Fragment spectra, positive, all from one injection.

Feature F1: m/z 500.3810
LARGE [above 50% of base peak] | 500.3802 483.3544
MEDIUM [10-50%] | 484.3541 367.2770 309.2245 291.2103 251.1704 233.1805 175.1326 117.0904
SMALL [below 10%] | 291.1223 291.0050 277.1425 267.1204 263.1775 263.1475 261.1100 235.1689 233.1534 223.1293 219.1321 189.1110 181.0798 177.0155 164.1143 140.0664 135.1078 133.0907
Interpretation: [M+NH4]+ of C24H50O9; probably PPG (8), CC(O)COC(C)COC(C)COC(C)COC(C)COC(C)COC(C)COC(C)CO or a near isomer. This scan alone may not settle the call. (p = 0.84). tR 274 s.
Chance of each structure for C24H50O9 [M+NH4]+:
- PPG (8), CC(O)COC(C)COC(C)COC(C)COC(C)COC(C)COC(C)COC(C)CO (37%)
- CC(O)COC(C)COC(C)COC(C)COCC(C)OCC(C)OCC(C)OCC(C)O (6%)
- OCCCOCCCOCCCOCCCOCCCOCCCOCCCOCCCO (3%)
- none of these (54%)
Assigned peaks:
- 117.0904 C6H13O2+
- 175.1326 C9H19O3+
- 189.1110 C9H17O4+
- 233.1534 C15H21O2+
- 235.1689 C15H23O2+
- 263.1475 C12H23O6+
- 263.1775 C20H23+
- 309.2245 C15H33O6+
- 483.3544 C24H51O9+ (loss of NH3)
- 500.3802 C24H54NO9+ (precursor)

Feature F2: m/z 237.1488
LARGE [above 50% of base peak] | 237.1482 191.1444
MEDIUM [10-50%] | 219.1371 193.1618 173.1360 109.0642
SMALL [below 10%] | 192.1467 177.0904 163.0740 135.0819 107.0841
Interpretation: Ion formula C14H21O3+; adduct and structure open. This scan alone may not settle the call. tR 274 s.

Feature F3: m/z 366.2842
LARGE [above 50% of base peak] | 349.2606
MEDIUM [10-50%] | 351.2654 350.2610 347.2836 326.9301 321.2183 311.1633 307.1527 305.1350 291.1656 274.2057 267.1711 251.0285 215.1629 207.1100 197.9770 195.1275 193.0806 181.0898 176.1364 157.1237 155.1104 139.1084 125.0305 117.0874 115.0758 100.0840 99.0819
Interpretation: Tentative composition C18H40NO6+. This scan alone may not settle the call. tR 273 s.

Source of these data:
Acquired on: maXis
Study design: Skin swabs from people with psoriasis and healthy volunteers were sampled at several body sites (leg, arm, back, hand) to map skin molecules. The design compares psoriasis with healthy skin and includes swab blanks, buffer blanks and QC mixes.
Run type: blank
Title: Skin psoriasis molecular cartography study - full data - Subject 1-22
Tags: Skin, Psoriasis
